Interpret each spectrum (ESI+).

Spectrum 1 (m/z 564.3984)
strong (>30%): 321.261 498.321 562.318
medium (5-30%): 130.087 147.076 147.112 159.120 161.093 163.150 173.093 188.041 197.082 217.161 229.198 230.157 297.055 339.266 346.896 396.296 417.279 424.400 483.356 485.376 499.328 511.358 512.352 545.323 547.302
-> By mass alone: 163.150 C12H19+, 147.112 C6H15N2O2+. Formula: undetermined. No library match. RT 296 s.

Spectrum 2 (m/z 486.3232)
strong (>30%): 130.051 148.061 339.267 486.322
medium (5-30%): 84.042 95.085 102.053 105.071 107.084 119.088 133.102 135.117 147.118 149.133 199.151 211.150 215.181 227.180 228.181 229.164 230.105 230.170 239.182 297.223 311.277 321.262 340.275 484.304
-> [M+H-2H2O]+ of C29H47NO7; probably Glu-DCA, CC(CCC(=O)NC(CCC(=O)O)C(=O)O)C1CCC2C3CCC4CC(O)CCC4(C)C3CC(O)C12C or a near isomer. Likely class: Steroids and steroid derivatives. RT 308 s.
Fragment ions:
- 486.322 C29H44NO5+ precursor
- 339.267 C24H35O+
- 311.277 C23H35+
- 297.223 C21H29O+
- 239.182 C18H23+
- 230.105 C10H16NO5+
- 227.180 C17H23+
- 215.181 C16H23+
- 211.150 C16H19+
- 149.133 C11H17+
- 148.061 C5H10NO4+
- 147.118 C11H15+
- 135.117 C10H15+
- 133.102 C10H13+
- 130.051 C5H8NO3+
- 119.088 C9H11+
- 107.084 C8H11+
- 105.071 C8H9+
- 95.085 C7H11+
Chance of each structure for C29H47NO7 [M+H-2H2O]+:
- 0.30 Glu-DCA, CC(CCC(=O)NC(CCC(=O)O)C(=O)O)C1CCC2C3CCC4CC(O)CCC4(C)C3CC(O)C12C
- 0.20 Glutamate conjugated chenodeoxycholic acid, CC(CCC(=O)NC(CCC(=O)O)C(=O)O)C1CCC2C3C(O)CC4CC(O)CCC4(C)C3CCC12C
- 0.50 none of these

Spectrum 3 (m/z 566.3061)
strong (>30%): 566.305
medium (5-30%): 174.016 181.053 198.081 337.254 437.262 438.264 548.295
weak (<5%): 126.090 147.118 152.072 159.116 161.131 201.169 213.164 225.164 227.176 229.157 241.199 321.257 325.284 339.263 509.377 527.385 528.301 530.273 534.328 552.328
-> Losses from the precursor: H2O to 548.295, C5H7NO3 to 437.262. Candidate ion formulas, none certain: C32H44N3O4S+, score 0.23. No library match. RT 308 s.

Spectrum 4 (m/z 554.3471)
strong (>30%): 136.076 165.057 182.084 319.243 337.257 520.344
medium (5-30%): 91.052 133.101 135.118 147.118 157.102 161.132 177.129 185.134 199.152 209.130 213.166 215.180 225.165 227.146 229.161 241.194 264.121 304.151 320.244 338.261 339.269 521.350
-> Ion formula C33H48NO6+; adduct and structure open. Likely class: Steroids and steroid derivatives. RT 315 s.
Fragment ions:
- 339.269 C24H35O+
- 320.244 C16H34NO5+
- 319.243 C24H31+
- 264.121 C14H18NO4+
- 241.194 C18H25+
- 229.161 C16H21O+
- 227.146 C16H19O+
- 225.165 C17H21+
- 215.180 C16H23+
- 213.166 C16H21+
- 185.134 C14H17+
- 182.084 C9H12NO3+
- 177.129 C12H17O+
- 165.057 C9H9O3+
- 161.132 C12H17+
- 157.102 C12H13+
- 147.118 C11H15+
- 136.076 C8H10NO+
- 135.118 C10H15+
- 133.101 C10H13+

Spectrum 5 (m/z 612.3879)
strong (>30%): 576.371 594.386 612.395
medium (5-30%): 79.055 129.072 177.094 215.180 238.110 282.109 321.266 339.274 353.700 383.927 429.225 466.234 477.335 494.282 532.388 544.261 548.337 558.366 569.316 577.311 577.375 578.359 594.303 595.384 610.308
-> Losses from the precursor: 2 H2O to 576.371. By mass alone: 79.055 C6H7+. Formula: undetermined. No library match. RT 317 s.

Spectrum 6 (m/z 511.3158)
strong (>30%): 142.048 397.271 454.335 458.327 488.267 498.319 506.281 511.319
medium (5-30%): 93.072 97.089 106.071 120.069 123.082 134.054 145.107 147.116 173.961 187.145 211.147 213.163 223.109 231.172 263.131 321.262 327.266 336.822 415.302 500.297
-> By mass alone: 93.072 C7H9+. Formula: undetermined. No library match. RT 317 s.

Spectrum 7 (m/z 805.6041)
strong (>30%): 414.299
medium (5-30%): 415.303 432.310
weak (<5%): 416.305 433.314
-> Ion formula probably C48H82N2NaO6+. RT 323 s.

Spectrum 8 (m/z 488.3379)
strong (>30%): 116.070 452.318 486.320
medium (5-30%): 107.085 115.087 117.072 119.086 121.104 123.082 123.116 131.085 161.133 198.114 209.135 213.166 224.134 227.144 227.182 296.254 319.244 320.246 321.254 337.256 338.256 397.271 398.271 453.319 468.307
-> Ion formula C29H46NO5+; adduct and structure open. Likely class: Steroids and steroid derivatives. RT 326 s.
Fragment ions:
- 452.318 C29H42NO3+ (loss of 2 H2O)
- 398.271 C25H36NO3+ (loss of C4H10O2)
- 397.271 C26H37O3+ (loss of C3H9NO2)
- 337.256 C24H33O+
- 227.182 C17H23+
- 227.144 C16H19O+
- 213.166 C16H21+
- 209.135 C16H17+
- 198.114 C10H16NO3+
- 161.133 C12H17+
- 131.085 C10H11+
- 123.116 C9H15+
- 123.082 C8H11O+
- 119.086 C9H11+
- 116.070 C5H10NO2+
- 107.085 C8H11+

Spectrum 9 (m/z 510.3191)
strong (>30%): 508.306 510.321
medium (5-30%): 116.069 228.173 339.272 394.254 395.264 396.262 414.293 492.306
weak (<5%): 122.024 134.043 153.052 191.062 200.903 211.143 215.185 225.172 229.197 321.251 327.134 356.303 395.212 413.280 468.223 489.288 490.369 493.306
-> Ion formula C29H45NNaO5+; adduct and structure open. Another ion of the same compound would help confirm this. RT 327 s.

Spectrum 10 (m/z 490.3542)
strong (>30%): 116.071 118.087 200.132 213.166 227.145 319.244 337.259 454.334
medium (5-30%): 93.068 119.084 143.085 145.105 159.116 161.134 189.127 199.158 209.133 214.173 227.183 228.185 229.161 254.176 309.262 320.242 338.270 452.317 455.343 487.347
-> Ion formula C29H48NO5+; adduct and structure open. Likely class: Steroids and steroid derivatives. RT 341 s.
Fragment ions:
- 454.334 C29H44NO3+ (loss of 2 H2O)
- 338.270 C20H36NO3+
- 320.242 C16H34NO5+
- 309.262 C23H33+
- 254.176 C14H24NO3+
- 229.161 C16H21O+
- 227.145 C16H19O+
- 213.166 C16H21+
- 209.133 C16H17+
- 189.127 C13H17O+
- 161.134 C12H17+
- 159.116 C12H15+
- 143.085 C11H11+
- 118.087 C5H12NO2+
- 116.071 C5H10NO2+

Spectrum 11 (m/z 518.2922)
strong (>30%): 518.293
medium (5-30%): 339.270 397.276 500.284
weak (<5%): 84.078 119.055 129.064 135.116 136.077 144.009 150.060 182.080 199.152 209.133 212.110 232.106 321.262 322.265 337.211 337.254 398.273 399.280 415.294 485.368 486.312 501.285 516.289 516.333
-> [M+Na]+ of C27H45NO5S; probably Cys-DCA, CC(CCC(=O)NC(CS)C(=O)O)C1CCC2C3CCC4CC(O)CCC4(C)C3CC(O)C12C or a near isomer. Likely class: Steroids and steroid derivatives. RT 343 s.
Fragment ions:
- 500.284 C27H43NNaO4S+ (loss of H2O)
- 337.211 C21H30NaO2+
- 199.152 C12H23S+
- 150.060 C5H12NO2S+
- 136.077 C8H10NO+
- 119.055 C5H11OS+
Chance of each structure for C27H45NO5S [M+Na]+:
- 0.40 Cys-DCA, CC(CCC(=O)NC(CS)C(=O)O)C1CCC2C3CCC4CC(O)CCC4(C)C3CC(O)C12C
- 0.04 Cys-UDCA, CC(CCC(=O)NC(CS)C(=O)O)C1CCC2C3C(O)CC4CC(O)CCC4(C)C3CCC12C
- 0.03 CC(CCC(=O)NC(CS)C(=O)O)C1CCC2C3C(O)CC4CCCCC4(C)C3CC(O)C12C (in silico)
- 0.53 none of these

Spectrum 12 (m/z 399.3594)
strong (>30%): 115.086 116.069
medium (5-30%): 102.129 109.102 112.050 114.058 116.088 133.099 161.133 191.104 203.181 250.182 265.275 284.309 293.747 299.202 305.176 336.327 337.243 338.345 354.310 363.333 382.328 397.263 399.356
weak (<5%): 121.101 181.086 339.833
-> Tentatively 5-amino-2-(octadecanoylamino)pentanoic acid, CCCCCCCCCCCCCCCCCC(=O)NC(CCCN)C(=O)O or a related isomer (C23H46N2O3, [M+H]+). Likely class: Carboxylic acids and derivatives. RT 383 s.
Fragment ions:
- 399.356 C23H47N2O3+ precursor
- 338.345 C22H44NO+ (loss of CH3NO2)
- 336.327 C22H42NO+ (loss of CH5NO2)
- 203.181 C15H23+
- 181.086 C10H13O3+
- 161.133 C12H17+
- 133.099 C5H13N2O2+
- 121.101 C9H13+
- 116.069 C5H10NO2+
- 115.086 C5H11N2O+
- 109.102 C8H13+
- 102.129 C6H16N+
Chance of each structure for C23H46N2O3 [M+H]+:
- 0.16 5-amino-2-(octadecanoylamino)pentanoic acid, CCCCCCCCCCCCCCCCCC(=O)NC(CCCN)C(=O)O
- 0.84 none of these

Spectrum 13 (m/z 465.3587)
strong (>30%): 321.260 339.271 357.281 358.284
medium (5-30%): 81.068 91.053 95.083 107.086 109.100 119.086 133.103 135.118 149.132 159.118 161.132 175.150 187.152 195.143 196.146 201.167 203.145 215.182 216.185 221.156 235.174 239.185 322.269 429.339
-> Ion formula C28H49O5+; adduct and structure open. Some main peaks are unassigned, so the spectrum may be mixed. RT 383 s.

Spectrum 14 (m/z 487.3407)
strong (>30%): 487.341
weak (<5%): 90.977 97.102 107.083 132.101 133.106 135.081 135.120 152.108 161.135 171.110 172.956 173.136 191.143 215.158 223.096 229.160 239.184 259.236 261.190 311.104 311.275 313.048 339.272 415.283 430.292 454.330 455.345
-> Ion formula C28H48NaO5+; adduct and structure open. Another ion of the same compound would help confirm this. RT 385 s.

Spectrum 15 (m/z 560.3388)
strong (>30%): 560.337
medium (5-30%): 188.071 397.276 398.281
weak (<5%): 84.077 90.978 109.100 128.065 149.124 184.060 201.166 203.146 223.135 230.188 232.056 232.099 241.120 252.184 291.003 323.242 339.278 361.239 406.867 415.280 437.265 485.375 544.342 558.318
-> Ion formula probably C33H47NNaO5+. Another ion of the same compound would help confirm this. RT 385 s.
Fragment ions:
- 560.337 C33H47NNaO5+ precursor
- 437.265 C26H38NaO4+
- 415.280 C24H40NaO4+
- 323.242 C23H31O+
- 252.184 C11H26NO5+
- 232.099 C13H14NO3+
- 230.188 C14H25NNa+
- 223.135 C13H19O3+
- 201.166 C15H21+
- 188.071 C11H10NO2+
- 90.978 C3NaO2+

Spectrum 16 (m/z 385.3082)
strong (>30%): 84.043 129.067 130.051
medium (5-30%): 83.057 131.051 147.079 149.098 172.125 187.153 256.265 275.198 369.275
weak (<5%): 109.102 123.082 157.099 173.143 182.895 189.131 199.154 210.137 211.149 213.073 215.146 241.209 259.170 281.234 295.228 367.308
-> [M+H]+ of C21H40N2O4; probably Gln-C16:0, CCCCCCCCCCCCCCCC(=O)NC(CCC(N)=O)C(=O)O or a near isomer. Likely class: Carboxylic acids and derivatives. RT 392 s.
Fragment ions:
- 369.275 C20H37N2O4+ (loss of CH4)
- 295.228 C18H31O3+ (loss of C3H10N2O)
- 275.198 C13H27N2O4+
- 256.265 C16H34NO+
- 211.149 C16H19+
- 157.099 C7H13N2O2+
- 149.098 C10H13O+
- 147.079 C5H11N2O3+
- 130.051 C5H8NO3+
- 129.067 C5H9N2O2+
- 123.082 C8H11O+
- 109.102 C8H13+
Chance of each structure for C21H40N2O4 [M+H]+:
- 0.45 Gln-C16:0, CCCCCCCCCCCCCCCC(=O)NC(CCC(N)=O)C(=O)O
- 0.05 5-amino-4-(hexadecanoylamino)-5-oxopentanoic acid, CCCCCCCCCCCCCCCC(=O)NC(CCC(=O)O)C(N)=O
- 0.50 none of these

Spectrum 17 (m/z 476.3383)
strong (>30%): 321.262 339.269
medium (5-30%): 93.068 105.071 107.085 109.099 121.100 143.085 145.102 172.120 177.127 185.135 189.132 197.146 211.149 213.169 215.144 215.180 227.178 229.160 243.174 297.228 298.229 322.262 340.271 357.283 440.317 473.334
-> Ion formula probably C28H46NO5+. RT 392 s.
Fragment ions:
- 440.317 C28H42NO3+ (loss of 2 H2O)
- 357.283 C24H37O2+
- 339.269 C24H35O+
- 322.262 C16H36NO5+
- 321.262 C17H37O5+
- 243.174 C17H23O+
- 229.160 C16H21O+
- 227.178 C17H23+
- 215.180 C16H23+
- 215.144 C15H19O+
- 211.149 C16H19+
- 185.135 C14H17+
- 177.127 C12H17O+
- 145.102 C11H13+
- 143.085 C11H11+
- 121.100 C9H13+
- 107.085 C8H11+
- 105.071 C8H9+

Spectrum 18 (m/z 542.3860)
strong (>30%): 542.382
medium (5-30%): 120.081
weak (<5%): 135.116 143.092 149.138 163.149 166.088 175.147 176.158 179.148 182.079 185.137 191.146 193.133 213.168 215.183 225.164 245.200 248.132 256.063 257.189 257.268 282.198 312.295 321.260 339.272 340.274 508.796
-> C31H53NNaO5+; most likely C31H53NO5 as [M+Na]+. No structure assigned. Likely class: Steroids and steroid derivatives. Another ion of the same compound would help confirm this. RT 396 s.
Fragment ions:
- 542.382 C31H53NNaO5+ precursor
- 339.272 C24H35O+
- 215.183 C16H23+
- 182.079 C7H13NNaO3+
- 166.088 C9H12NO2+
- 163.149 C12H19+
- 120.081 C8H10N+

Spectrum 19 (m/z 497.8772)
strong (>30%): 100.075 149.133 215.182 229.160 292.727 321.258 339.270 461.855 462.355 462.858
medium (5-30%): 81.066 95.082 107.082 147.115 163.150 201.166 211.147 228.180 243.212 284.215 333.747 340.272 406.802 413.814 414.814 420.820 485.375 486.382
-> Losses from the precursor: 2 H2O to 461.855. By mass alone: 163.150 C12H19+. Formula: undetermined. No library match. RT 397 s.

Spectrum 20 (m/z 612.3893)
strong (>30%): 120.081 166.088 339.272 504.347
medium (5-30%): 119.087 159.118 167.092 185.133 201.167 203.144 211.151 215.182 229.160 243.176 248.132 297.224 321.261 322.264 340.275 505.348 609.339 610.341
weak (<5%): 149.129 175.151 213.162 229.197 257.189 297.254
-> Candidate ion formulas, none certain: C36H54NO7+, score 0.10. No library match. RT 404 s.

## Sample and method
Acquired on: maXis
Sample metadata: material: synthetic conjugated bile acid mixture (bile acids CA, CDCA, DCA, HDCA, UDCA, muricholic acids with amino acids); method: maXis Q-ToF LC-MS/MS; run type: standard
Dataset: Synthetic Conjugated Bile Acid Mixtures qtof
Repository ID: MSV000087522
